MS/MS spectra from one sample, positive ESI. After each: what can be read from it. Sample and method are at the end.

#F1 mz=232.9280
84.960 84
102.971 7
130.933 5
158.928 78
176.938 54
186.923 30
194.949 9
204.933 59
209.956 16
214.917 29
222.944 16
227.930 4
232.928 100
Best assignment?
Likely inorganic or metal-containing ion. Estimated probability 0.80. RT 0.6 min.

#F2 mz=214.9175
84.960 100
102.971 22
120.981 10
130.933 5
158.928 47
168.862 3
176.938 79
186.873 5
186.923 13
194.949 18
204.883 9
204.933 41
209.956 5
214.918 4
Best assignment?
Likely inorganic or metal-containing ion. Estimated probability 0.80. RT 0.6 min.

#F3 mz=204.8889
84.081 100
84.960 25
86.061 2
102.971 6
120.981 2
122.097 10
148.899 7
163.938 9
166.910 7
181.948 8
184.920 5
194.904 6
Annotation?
Likely inorganic or metal-containing ion. Estimated probability 0.80. RT 0.6 min.

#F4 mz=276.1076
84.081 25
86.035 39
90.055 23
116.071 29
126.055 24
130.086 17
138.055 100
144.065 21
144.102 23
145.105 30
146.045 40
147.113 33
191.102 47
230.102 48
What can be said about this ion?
Likely formula C11H17NO7 ([M+H]+, ion C11H18NO7+). Estimated probability 0.84. RT 0.7 min.
Candidates, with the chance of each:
- CC(O)=NC1C2OCC(O2)C(O)C1OC(C)C(=O)O as [M+H]+: 31%
- N-Acetylmuramic Acid, CC(=O)NC1C(O)OC(CO)C(O)C1OC(C)C(=O)O as [M+H-H2O]+: 17%
- not listed: 52%
Peak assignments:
- 84.081 C5H10N+ loss of C6H8O7
- 90.055 C3H8NO2+ loss of C8H10O5
- 116.071 C5H10NO2+ loss of C6H8O5
- 126.055 C6H8NO2+ loss of C5H10O5
- 130.086 C6H12NO2+ loss of C5H6O5
- 138.055 C7H8NO2+ loss of C4H10O5
- 144.065 C6H10NO3+ loss of C5H8O4
- 144.102 C7H14NO2+ loss of C4H4O5
- 146.045 C5H8NO4+ loss of C6H10O3
- 230.102 C10H16NO5+ loss of CH2O2

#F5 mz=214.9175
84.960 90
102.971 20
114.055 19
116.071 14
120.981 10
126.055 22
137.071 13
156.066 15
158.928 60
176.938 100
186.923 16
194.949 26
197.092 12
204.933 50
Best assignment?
Likely inorganic or metal-containing ion. Estimated probability 0.80. RT 0.7 min.

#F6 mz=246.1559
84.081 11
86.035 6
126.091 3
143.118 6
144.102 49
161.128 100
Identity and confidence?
Likely formula C9H19N5O3 ([M+H]+, ion C9H20N5O3+). Estimated probability 0.73. RT 1.0 min.
Peak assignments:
- 84.081 C5H10N+ loss of C4H10N4O3
- 143.118 C7H15N2O+ loss of C2H5N3O2
- 144.102 C7H14NO2+ loss of C2H6N4O
- 161.128 C7H17N2O2+ loss of C2H3N3O

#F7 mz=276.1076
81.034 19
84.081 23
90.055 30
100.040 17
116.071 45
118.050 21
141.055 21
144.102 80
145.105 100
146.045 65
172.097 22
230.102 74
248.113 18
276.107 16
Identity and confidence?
Likely formula C11H17NO7 ([M+H]+, ion C11H18NO7+). A better scan would help confirm this. Estimated probability 0.84. RT 1.0 min.
Peak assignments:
- 81.034 C5H5O+ loss of C6H13NO6
- 84.081 C5H10N+ loss of C6H8O7
- 90.055 C3H8NO2+ loss of C8H10O5
- 100.040 C4H6NO2+ loss of C7H12O5
- 116.071 C5H10NO2+ loss of C6H8O5
- 118.050 C4H8NO3+ loss of C7H10O4
- 141.055 C7H9O3+ loss of C4H9NO4
- 144.102 C7H14NO2+ loss of C4H4O5
- 146.045 C5H8NO4+ loss of C6H10O3
- 172.097 C8H14NO3+ loss of C3H4O4
- 230.102 C10H16NO5+ loss of CH2O2
- 248.113 C10H18NO6+ loss of CO
- 276.107 C11H18NO7+ precursor

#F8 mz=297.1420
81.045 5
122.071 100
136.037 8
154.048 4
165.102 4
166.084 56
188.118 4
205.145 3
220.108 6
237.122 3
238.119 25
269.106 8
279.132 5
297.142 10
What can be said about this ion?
Best ion formula, uncertain: C12H22N2NaO5+. Another ion of the same compound would help confirm this. RT 1.1 min.

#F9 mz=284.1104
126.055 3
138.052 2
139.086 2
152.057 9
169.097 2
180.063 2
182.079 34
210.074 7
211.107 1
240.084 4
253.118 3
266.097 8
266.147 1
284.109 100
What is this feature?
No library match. Candidate ion formulas, none certain: C9H22N3O3S2+ 0.10. RT 1.1 min.

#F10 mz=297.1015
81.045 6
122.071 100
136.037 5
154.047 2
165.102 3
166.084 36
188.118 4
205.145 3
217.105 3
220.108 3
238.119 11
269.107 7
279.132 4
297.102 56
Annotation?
Best ion formula, uncertain: C12H17N4O3S+. Estimated probability 0.78. RT 1.1 min.
Peak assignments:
- 81.045 C4H5N2+
- 122.071 C6H8N3+ loss of C6H9NO3S
- 238.119 C11H16N3O3+ loss of CHNS
- 269.107 C11H17N4O2S+ loss of CO
- 297.102 C12H17N4O3S+ precursor

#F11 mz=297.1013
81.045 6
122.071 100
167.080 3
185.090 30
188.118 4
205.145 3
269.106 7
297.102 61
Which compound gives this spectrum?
Best ion formula, uncertain: C12H17N4O3S+. Estimated probability 0.78. RT 1.2 min.
Peak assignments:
- 81.045 C4H5N2+
- 122.071 C6H8N3+ loss of C6H9NO3S
- 297.102 C12H17N4O3S+ precursor

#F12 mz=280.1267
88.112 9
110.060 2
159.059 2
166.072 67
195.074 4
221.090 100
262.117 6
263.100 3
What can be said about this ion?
Best ion formula, uncertain: C11H19N3NaO4+. Another ion of the same compound would help confirm this. Estimated probability 0.81. RT 1.2 min.
Peak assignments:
- 88.112 C5H14N+ loss of C6H5N2NaO4
- 195.074 C7H12N2NaO3+ loss of C4H7NO
- 221.090 C9H14N2NaO3+ loss of C2H5NO
- 262.117 C11H17N3NaO3+ loss of H2O

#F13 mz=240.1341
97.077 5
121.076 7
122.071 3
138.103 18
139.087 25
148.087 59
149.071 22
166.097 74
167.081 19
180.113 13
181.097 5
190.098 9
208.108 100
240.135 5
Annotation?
Best ion formula, uncertain: C11H18N3O3+. Estimated probability 0.64. RT 1.3 min.
Peak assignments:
- 97.077 C5H9N2+ loss of C6H9NO3
- 121.076 C7H9N2+ loss of C4H9NO3
- 138.103 C7H12N3+ loss of C4H6O3
- 139.087 C7H11N2O+ loss of C4H7NO2
- 148.087 C8H10N3+ loss of C3H8O3
- 149.071 C8H9N2O+ loss of C3H9NO2
- 166.097 C8H12N3O+ loss of C3H6O2
- 167.081 C8H11N2O2+ loss of C3H7NO
- 180.113 C9H14N3O+ loss of C2H4O2
- 181.097 C9H13N2O2+ loss of C2H5NO
- 190.098 C10H12N3O+ loss of CH6O2
- 208.108 C10H14N3O2+ loss of CH4O
- 240.135 C11H18N3O3+ precursor

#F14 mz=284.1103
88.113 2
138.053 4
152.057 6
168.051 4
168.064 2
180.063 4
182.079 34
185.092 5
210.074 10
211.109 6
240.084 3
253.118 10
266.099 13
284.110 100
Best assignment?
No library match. No formula scored well. Losses from the precursor: C6H10O4 to 138.053. Low-mass fragments fit 88.113 C5H14N+. RT 1.3 min.

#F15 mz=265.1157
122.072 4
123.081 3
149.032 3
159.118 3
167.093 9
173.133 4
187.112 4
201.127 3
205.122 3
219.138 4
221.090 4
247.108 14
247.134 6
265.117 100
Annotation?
Ion formula C11H18N2NaO4+; adduct and structure open. Another ion of the same compound would help confirm this. RT 1.3 min.

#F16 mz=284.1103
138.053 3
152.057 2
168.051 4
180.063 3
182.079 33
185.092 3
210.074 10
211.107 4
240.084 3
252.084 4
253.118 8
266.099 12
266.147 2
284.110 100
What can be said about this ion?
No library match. No formula scored well. Losses from the precursor: CH4O to 252.084, C6H10O4 to 138.053. RT 1.4 min.

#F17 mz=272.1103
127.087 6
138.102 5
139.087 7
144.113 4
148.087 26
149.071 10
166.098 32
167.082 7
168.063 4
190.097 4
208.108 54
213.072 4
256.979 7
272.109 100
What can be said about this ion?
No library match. No formula scored well. Low-mass fragments fit 167.082 C8H11N2O2+, 166.098 C8H12N3O+, 149.071 C8H9N2O+, 148.087 C8H10N3+, 139.087 C7H11N2O+, 127.087 C6H11N2O+. RT 1.4 min.

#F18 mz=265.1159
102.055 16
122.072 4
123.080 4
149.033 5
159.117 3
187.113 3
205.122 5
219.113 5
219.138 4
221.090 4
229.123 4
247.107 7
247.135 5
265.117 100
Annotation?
Ion formula C11H18N2NaO4+; adduct and structure open. Another ion of the same compound would help confirm this. RT 1.5 min.

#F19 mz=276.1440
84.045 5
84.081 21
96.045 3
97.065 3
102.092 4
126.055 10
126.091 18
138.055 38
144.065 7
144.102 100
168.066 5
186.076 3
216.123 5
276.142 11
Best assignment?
Best ion formula, uncertain: C12H22NO6+. Estimated probability 0.65. RT 1.5 min.
Peak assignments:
- 84.045 C4H6NO+ loss of C8H16O5
- 84.081 C5H10N+ loss of C7H12O6
- 126.055 C6H8NO2+ loss of C6H14O4
- 126.091 C7H12NO+ loss of C5H10O5
- 138.055 C7H8NO2+ loss of C5H14O4
- 144.065 C6H10NO3+ loss of C6H12O3
- 144.102 C7H14NO2+ loss of C5H8O4
- 216.123 C10H18NO4+ loss of C2H4O2
- 276.142 C12H22NO6+ precursor

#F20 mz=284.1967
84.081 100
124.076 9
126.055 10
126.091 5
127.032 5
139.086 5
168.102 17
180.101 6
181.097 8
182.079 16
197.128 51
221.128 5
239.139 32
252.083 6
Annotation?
Best ion formula, uncertain: C14H26N3O3+. Estimated probability 0.65. RT 1.5 min.
Peak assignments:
- 84.081 C5H10N+
- 124.076 C7H10NO+ loss of C7H16N2O2
- 126.055 C6H8NO2+ loss of C8H18N2O
- 126.091 C7H12NO+ loss of C7H14N2O2
- 139.086 C7H11N2O+ loss of C7H15NO2
- 168.102 C9H14NO2+ loss of C5H12N2O
- 181.097 C9H13N2O2+ loss of C5H13NO
- 197.128 C10H17N2O2+ loss of C4H9NO
- 221.128 C12H17N2O2+ loss of C2H9NO
- 239.139 C12H19N2O3+ loss of C2H7N

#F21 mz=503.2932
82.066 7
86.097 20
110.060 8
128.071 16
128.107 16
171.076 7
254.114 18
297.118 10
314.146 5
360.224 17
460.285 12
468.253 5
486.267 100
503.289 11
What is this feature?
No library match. Candidate ion formulas, none certain: C28H43N2O4S+ 0.74; C20H39N8O7+ 0.26. Assuming C28H43N2O4S+: fragments: 486.267 C28H40NO4S+, 171.076 C7H11N2O3+, 128.107 C7H14NO+, 128.071 C6H10NO2+, 110.060 C6H8NO+, 86.097 C5H12N+, 82.066 C5H8N+. Losses from the precursor: NH3 to 486.267. RT 1.5 min.

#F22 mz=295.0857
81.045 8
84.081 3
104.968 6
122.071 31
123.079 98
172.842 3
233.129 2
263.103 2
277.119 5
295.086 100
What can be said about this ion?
Likely formula C12H14N4O3S ([M+H]+, ion C12H15N4O3S+). Estimated probability 0.72. RT 1.6 min.
Candidates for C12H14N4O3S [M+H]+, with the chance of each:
- Cc1ncc(Cn2c(C)c(CC(=O)O)sc2=O)c(N)n1 (in silico): 14%
- Cc1ncc(C[n+]2csc(C(O)C(=O)[O-])c2C)c(N)n1 (in silico): 3%
- not listed: 83%
Peak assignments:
- 81.045 C4H5N2+
- 122.071 C6H8N3+ loss of C6H7NO3S
- 123.079 C6H9N3+•
- 295.086 C12H15N4O3S+ precursor

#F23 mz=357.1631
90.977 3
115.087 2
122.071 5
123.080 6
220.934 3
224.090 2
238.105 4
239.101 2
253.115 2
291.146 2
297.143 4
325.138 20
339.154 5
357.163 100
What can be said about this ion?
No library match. No formula scored well. Losses from the precursor: H2O to 339.154, CH4O to 325.138, C2H4O2 to 297.143. Low-mass fragments fit 122.071 C6H8N3+, 115.087 C5H11N2O+. RT 1.6 min.

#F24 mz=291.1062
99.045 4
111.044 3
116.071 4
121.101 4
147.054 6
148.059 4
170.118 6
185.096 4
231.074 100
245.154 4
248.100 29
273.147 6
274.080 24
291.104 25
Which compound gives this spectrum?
Best ion formula, uncertain: C11H16N4NaO4+. Estimated probability 0.66. RT 1.6 min.
Peak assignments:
- 147.054 C6H8N2NaO+ loss of C5H8N2O3
- 170.118 C9H16NO2+ loss of C2N3NaO2
- 231.074 C10H12N2NaO3+ loss of CH4N2O
- 248.100 C10H15N3NaO3+ loss of HNCO
- 274.080 C11H13N3NaO4+ loss of NH3
- 291.104 C11H16N4NaO4+ precursor

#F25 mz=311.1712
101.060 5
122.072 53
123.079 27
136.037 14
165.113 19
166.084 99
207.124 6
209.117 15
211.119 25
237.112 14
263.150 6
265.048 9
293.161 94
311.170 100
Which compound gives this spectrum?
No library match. No formula scored well. Losses from the precursor: H2O to 293.161, C6H10O4 to 165.113. Low-mass fragments fit 122.072 C6H8N3+, 101.060 C5H9O2+. RT 1.6 min.

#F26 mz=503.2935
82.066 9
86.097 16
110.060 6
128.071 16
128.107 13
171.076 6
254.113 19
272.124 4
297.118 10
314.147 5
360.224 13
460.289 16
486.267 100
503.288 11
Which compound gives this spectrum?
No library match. Candidate ion formulas, none certain: C28H43N2O4S+ 0.74; C20H39N8O7+ 0.26. Assuming C28H43N2O4S+: assigned ions: 486.267 C28H40NO4S+, 460.289 C27H42NO3S+, 171.076 C7H11N2O3+, 128.107 C7H14NO+, 128.071 C6H10NO2+, 110.060 C6H8NO+, 86.097 C5H12N+, 82.066 C5H8N+. Losses from the precursor: HNCO to 460.289. RT 1.6 min.

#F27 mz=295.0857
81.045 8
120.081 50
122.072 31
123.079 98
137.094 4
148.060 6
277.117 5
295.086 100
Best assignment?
Best ion formula, uncertain: C12H15N4O3S+. Estimated probability 0.72. RT 1.7 min.
Candidates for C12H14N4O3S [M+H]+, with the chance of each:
- Cc1ncc(Cn2c(C)c(CC(=O)O)sc2=O)c(N)n1 (in silico): 13%
- not listed: 87%
Peak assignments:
- 81.045 C4H5N2+
- 120.081 C8H10N+ loss of C4H5N3O3S
- 122.072 C6H8N3+ loss of C6H7NO3S
- 123.079 C6H9N3+•
- 295.086 C12H15N4O3S+ precursor

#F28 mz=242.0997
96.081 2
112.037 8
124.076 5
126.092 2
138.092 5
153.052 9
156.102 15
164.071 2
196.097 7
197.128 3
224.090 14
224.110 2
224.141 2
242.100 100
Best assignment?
[M+Na]+ of C9H17NO5, probably pantothenic acid, CC(C)(CO)C(O)C(=O)NCCC(=O)O. Estimated probability 0.77. RT 1.7 min.
Candidates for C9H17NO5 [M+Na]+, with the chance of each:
- pantothenic acid, CC(C)(CO)C(O)C(=O)NCCC(=O)O: 77%
- not listed: 23%
Peak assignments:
- 96.081 C6H10N+ loss of C3H7NaO5
- 112.037 C3H7NNaO2+ loss of C6H10O3
- 124.076 C7H10NO+ loss of C2H7NaO4
- 126.092 C7H12NO+ loss of C2H5NaO4
- 138.092 C8H12NO+ loss of CH5NaO4
- 153.052 C6H10NaO3+ loss of C3H7NO2
- 156.102 C8H14NO2+ loss of CH3NaO3
- 164.071 C9H10NO2+ loss of H7NaO3
- 224.090 C9H15NNaO4+ loss of H2O
- 242.100 C9H17NNaO5+ precursor

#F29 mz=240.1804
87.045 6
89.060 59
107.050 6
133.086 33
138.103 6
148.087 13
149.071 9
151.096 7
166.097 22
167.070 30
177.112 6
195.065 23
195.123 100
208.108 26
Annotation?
Likely formula C10H22O5 ([M+NH4]+, ion C10H26NO5+). Likely class: Organooxygen compounds. A better scan would help confirm this. Estimated probability 0.88. RT 1.7 min.
Candidates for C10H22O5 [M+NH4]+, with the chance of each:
- 3,6,9,12-Tetraoxatetradecan-1-ol, CCOCCOCCOCCOCCO: 39%
- not listed: 61%
Peak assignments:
- 87.045 C4H7O2+ loss of C6H19NO3
- 89.060 C4H9O2+ loss of C6H17NO3
- 107.050 C7H7O+ loss of C3H19NO4
- 151.096 C6H15O4+ loss of C4H11NO
- 177.112 C8H17O4+ loss of C2H9NO
- 195.123 C8H19O5+ loss of C2H7N

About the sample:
Source given for the study: environmental samples
Acquired on: Q Exactive
Preparation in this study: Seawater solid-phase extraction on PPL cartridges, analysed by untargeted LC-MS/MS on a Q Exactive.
Material: coastal sea water DOM
Extract: PPL solid-phase extraction
Title: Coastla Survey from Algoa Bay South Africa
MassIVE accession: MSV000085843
